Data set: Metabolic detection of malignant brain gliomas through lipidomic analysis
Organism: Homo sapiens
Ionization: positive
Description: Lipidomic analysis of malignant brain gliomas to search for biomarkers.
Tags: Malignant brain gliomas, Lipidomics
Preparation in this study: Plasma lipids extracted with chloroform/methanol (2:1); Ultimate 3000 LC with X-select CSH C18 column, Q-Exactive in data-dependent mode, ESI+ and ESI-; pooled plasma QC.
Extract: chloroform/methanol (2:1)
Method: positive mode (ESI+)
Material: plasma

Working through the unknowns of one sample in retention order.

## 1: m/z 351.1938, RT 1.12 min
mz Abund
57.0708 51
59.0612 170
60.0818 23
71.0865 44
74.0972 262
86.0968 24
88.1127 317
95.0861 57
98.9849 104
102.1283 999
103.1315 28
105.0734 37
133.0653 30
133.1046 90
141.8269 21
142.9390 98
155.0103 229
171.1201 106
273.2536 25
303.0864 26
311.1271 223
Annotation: Best ion formula, uncertain: C16H32O6P+. A better scan would help confirm this. Much of the strong signal is not assigned to this ion.

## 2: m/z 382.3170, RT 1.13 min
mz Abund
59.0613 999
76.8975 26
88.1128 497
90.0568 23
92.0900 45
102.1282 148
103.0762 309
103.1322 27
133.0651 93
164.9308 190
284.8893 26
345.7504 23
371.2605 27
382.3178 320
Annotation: Fragments with one fitting formula: 103.0762 C5H11O2+, 102.1282 C6H16N+, 88.1128 C5H14N+, 59.0613 C2H7N2+. Formula: undetermined. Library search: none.

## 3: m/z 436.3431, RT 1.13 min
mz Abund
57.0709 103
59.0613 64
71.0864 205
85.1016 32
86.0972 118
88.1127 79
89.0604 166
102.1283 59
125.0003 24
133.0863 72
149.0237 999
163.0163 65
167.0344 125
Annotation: C26H46NO4+; most likely C26H42O4 as [M+NH4]+. No structure assigned. Likely class: Benzene and substituted derivatives.
Ranked candidates for C26H42O4 [M+NH4]+: Dinonyl phthalate, CCCCCCCCCOC(=O)c1ccccc1C(=O)OCCCCCCCCC 11% | Octyl decyl phthalate, CCCCCCCCCCOC(=O)c1ccccc1C(=O)OCCCCCCCC 5% | 1-O-heptyl 2-O-undecyl benzene-1,2-dicarboxylate, CCCCCCCCCCCOC(=O)c1ccccc1C(=O)OCCCCCCC 4% | bis(2-ethylheptyl) benzene-1,2-dicarboxylate, CCCCCC(CC)COC(=O)c1ccccc1C(=O)OCC(CC)CCCCC 3% | none of these 77%
Fragment ions: 57.0709: C4H9+ | 71.0864: C5H11+ | 149.0237: C8H5O3+ | 167.0344: C8H7O4+

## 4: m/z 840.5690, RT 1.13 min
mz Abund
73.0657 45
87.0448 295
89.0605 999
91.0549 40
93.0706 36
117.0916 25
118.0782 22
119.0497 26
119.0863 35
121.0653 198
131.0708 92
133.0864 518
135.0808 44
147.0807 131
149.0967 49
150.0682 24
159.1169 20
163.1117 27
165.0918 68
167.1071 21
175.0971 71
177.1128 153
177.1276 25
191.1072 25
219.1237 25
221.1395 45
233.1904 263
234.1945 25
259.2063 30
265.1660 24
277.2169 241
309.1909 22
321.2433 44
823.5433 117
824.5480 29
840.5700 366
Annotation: C42H82NO15+; most likely C42H78O15 as [M+NH4]+. No structure assigned.
Ranked candidates for C42H78O15 [M+NH4]+: Triton X-100.14, CC(C)(C)CC(C)(C)c1ccc(OCCOCCOCCOCCOCCOCCOCCOCCOCCOCCOCCOCCOCCOCCO)cc1 30% | CCCCCCCCc1ccc(OCCOCCOCCOCCOCCOCCOCCOCCOCCOCCOCCOCCOCCOCCO)cc1 15% | none of these 55%
Fragment ions: 73.0657: C4H9O+ | 87.0448: C4H7O2+ | 89.0605: C4H9O2+ | 121.0653: C8H9O+ | 131.0708: C6H11O3+ | 133.0864: C6H13O3+ | 135.0808: C9H11O+ | 147.0807: C10H11O+ | 149.0967: C10H13O+ | 165.0918: C10H13O2+ | 175.0971: C8H15O4+ | 177.1128: C8H17O4+ | 221.1395: C10H21O5+ | 233.1904: C16H25O+ | 277.2169: C18H29O2+ | 321.2433: C20H33O3+ | 823.5433: C42H79O15+ loss of NH3 | 840.5700: precursor

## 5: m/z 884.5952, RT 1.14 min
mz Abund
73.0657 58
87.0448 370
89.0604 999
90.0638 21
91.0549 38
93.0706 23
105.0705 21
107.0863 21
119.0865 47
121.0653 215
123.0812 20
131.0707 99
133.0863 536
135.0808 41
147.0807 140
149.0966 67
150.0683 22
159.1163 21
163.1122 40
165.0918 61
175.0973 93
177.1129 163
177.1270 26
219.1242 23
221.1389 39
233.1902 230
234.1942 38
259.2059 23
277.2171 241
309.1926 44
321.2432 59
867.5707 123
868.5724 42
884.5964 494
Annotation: [M+NH4]+ of C44H82O16; best candidate, uncertain: CC(C)(C)CC(C)(C)c1ccc(OCCOCCOCCOCCOCCOCCOCCOCCOCCOCCOCCOCCOCCOCCOCCO)cc1.
Ranked candidates for C44H82O16 [M+NH4]+: CC(C)(C)CC(C)(C)c1ccc(OCCOCCOCCOCCOCCOCCOCCOCCOCCOCCOCCOCCOCCOCCOCCO)cc1 56% | none of these 44%
Fragment ions: 73.0657: C4H9O+ | 87.0448: C4H7O2+ | 89.0604: C4H9O2+ | 119.0865: C9H11+ | 121.0653: C8H9O+ | 131.0707: C6H11O3+ | 133.0863: C6H13O3+ | 135.0808: C9H11O+ | 147.0807: C10H11O+ | 149.0966: C10H13O+ | 163.1122: C11H15O+ | 165.0918: C10H13O2+ | 175.0973: C8H15O4+ | 177.1129: C8H17O4+ | 233.1902: C16H25O+ | 277.2171: C18H29O2+ | 309.1926: C14H29O7+ | 321.2432: C20H33O3+ | 867.5707: C44H83O16+ loss of NH3 | 884.5964: precursor

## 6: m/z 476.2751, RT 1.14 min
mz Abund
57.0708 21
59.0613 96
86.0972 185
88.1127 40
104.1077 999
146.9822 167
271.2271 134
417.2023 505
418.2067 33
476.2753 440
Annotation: A weak lead: LPC 13:0, C21H44NO7P, [M+Na]+.
Fragment ions: 86.0972: C5H12N+ | 104.1077: C5H14NO+ | 146.9822: C2H5NaO4P+ | 417.2023: C18H35NaO7P+ loss of C3H9N | 476.2753: precursor

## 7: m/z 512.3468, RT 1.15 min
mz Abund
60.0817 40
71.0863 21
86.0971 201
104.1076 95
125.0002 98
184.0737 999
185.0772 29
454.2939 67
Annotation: Fragments with one fitting formula: 104.1076 C5H14NO+, 86.0971 C5H12N+. Formula: undetermined. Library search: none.

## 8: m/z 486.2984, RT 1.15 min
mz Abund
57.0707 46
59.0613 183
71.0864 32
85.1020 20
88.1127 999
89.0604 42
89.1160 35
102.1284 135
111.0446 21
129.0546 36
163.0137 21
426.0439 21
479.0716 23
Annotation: Fragments with one fitting formula: 102.1284 C6H16N+, 88.1127 C5H14N+, 59.0613 C2H7N2+. Formula: undetermined. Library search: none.

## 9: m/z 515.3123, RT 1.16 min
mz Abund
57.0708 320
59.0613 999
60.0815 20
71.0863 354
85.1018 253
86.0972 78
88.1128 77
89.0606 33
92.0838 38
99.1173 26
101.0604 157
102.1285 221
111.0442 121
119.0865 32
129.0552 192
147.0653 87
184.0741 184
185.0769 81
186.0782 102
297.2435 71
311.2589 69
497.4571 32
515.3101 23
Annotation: Fragments with one fitting formula: 129.0552 C6H9O3+, 102.1285 C6H16N+, 101.0604 C5H9O2+, 88.1128 C5H14N+, 86.0972 C5H12N+, 85.1018 C6H13+, 71.0863 C5H11+, 59.0613 C2H7N2+. Formula: undetermined. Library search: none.

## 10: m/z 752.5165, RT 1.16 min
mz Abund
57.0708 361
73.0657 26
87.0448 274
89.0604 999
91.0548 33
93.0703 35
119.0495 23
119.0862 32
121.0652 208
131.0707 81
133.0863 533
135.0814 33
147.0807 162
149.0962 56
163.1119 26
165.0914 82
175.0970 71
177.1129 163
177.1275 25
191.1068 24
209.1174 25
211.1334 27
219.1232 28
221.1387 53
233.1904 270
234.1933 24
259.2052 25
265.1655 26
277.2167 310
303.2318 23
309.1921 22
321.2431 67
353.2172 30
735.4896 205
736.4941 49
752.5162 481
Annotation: [M+NH4]+ of C38H70O13, probably CC(C)(C)CC(C)(C)c1ccc(OCCOCCOCCOCCOCCOCCOCCOCCOCCOCCOCCOCCO)cc1. Likely class: Benzene and substituted derivatives.
Ranked candidates for C38H70O13 [M+NH4]+: CC(C)(C)CC(C)(C)c1ccc(OCCOCCOCCOCCOCCOCCOCCOCCOCCOCCOCCOCCO)cc1 74% | CCCCCCCCc1ccc(OCCOCCOCCOCCOCCOCCOCCOCCOCCOCCOCCOCCO)cc1 4% | none of these 22%
Fragment ions: 57.0708: C4H9+ from *C(C)(C)C | 87.0448: C4H7O2+ | 89.0604: C4H9O2+ from *CCOCCO | 121.0652: C8H9O+ | 131.0707: C6H11O3+ | 133.0863: C6H13O3+ from *CCOCCOCCO | 147.0807: C10H11O+ | 149.0962: C10H13O+ | 165.0914: C10H13O2+ | 175.0970: C8H15O4+ | 177.1129: C8H17O4+ from *CCOCCOCCOCCO | 221.1387: C10H21O5+ from *CCOCCOCCOCCOCCO | 233.1904: C16H25O+ from *CCOc1ccc(C(C)(C)CC(C)(C)C)cc1 | 277.2167: C18H29O2+ from *CCOCCOc1ccc(C(C)(C)CC(C)(C)C)cc1 | 321.2431: C20H33O3+ from *CCOCCOCCOc1ccc(C(C)(C)CC(C)(C)C)cc1 | 752.5162: precursor

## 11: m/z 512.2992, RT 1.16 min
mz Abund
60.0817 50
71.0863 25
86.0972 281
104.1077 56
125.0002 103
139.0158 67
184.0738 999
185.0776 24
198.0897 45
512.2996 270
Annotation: A weak lead: PC 15:0;O, C23H46NO9P, [M+H]+.
Fragment ions: 60.0817: C3H10N+ | 86.0972: C5H12N+ | 104.1077: C5H14NO+ | 125.0002: C2H6O4P+ | 139.0158: C3H8O4P+ | 184.0738: C5H15NO4P+ | 198.0897: C6H17NO4P+ | 512.2996: precursor

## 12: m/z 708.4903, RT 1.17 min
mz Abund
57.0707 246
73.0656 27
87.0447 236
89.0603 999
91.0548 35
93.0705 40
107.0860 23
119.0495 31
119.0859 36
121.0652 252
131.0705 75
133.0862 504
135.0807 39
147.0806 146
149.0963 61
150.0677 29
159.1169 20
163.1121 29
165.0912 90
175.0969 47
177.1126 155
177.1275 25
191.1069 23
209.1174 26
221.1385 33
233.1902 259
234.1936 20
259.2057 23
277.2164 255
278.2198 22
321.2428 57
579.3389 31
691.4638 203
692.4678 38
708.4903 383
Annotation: [M+NH4]+ of C36H66O12; best candidate, uncertain: Octoxynol-11, CC(C)(C)CC(C)(C)c1ccc(OCCOCCOCCOCCOCCOCCOCCOCCOCCOCCOCCO)cc1.
Ranked candidates for C36H66O12 [M+NH4]+: Octoxynol-11, CC(C)(C)CC(C)(C)c1ccc(OCCOCCOCCOCCOCCOCCOCCOCCOCCOCCOCCO)cc1 58% | CCCCCCCCc1ccc(OCCOCCOCCOCCOCCOCCOCCOCCOCCOCCOCCO)cc1 8% | none of these 34%
Fragment ions: 57.0707: C4H9+ | 87.0447: C4H7O2+ | 89.0603: C4H9O2+ | 93.0705: C7H9+ | 121.0652: C8H9O+ | 131.0705: C6H11O3+ | 133.0862: C6H13O3+ | 147.0806: C10H11O+ | 149.0963: C10H13O+ | 165.0912: C10H13O2+ | 175.0969: C8H15O4+ | 177.1126: C8H17O4+ | 691.4638: C36H67O12+ loss of NH3 | 708.4903: precursor

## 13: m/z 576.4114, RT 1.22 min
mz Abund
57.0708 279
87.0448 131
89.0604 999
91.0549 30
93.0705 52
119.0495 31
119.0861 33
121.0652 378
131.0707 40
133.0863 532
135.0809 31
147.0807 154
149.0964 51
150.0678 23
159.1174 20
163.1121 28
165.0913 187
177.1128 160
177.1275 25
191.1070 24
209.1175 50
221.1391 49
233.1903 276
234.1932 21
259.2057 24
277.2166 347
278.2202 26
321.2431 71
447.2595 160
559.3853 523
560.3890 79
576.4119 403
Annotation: [M+NH4]+ of C30H54O9; best candidate, uncertain: Anapoe-X-114, CC(C)(C)CC(C)(C)c1ccc(OCCOCCOCCOCCOCCOCCOCCOCCO)cc1.
Ranked candidates for C30H54O9 [M+NH4]+: Anapoe-X-114, CC(C)(C)CC(C)(C)c1ccc(OCCOCCOCCOCCOCCOCCOCCOCCO)cc1 54% | CCCCCCCCc1ccc(OCCOCCOCCOCCOCCOCCOCCOCCO)cc1 11% | none of these 35%
Fragment ions: 57.0708: C4H9+ | 87.0448: C4H7O2+ | 89.0604: C4H9O2+ | 93.0705: C7H9+ | 121.0652: C8H9O+ | 131.0707: C6H11O3+ | 133.0863: C6H13O3+ | 147.0807: C10H11O+ | 149.0964: C10H13O+ | 165.0913: C10H13O2+ | 177.1128: C8H17O4+ | 209.1175: C12H17O3+ | 221.1391: C10H21O5+ | 233.1903: C16H25O+ | 277.2166: C18H29O2+ | 559.3853: C30H55O9+ loss of NH3 | 576.4119: precursor

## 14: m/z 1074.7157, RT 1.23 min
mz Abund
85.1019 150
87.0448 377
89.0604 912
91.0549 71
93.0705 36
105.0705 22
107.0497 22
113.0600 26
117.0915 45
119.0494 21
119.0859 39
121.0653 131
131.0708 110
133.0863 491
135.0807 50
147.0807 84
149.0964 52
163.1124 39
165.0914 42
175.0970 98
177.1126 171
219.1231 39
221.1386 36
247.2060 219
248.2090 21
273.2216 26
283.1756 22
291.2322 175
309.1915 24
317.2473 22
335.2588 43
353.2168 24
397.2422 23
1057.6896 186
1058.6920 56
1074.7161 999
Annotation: Fragments with one fitting formula: 133.0863 C6H13O3+, 131.0708 C6H11O3+, 121.0653 C8H9O+, 91.0549 C7H7+, 89.0604 C4H9O2+, 87.0448 C4H7O2+, 85.1019 C6H13+. Formula: undetermined. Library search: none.

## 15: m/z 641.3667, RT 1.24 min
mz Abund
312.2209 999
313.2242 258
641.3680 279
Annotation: Composition C32H58KO10+; not identified further. This ion alone may not settle the call.
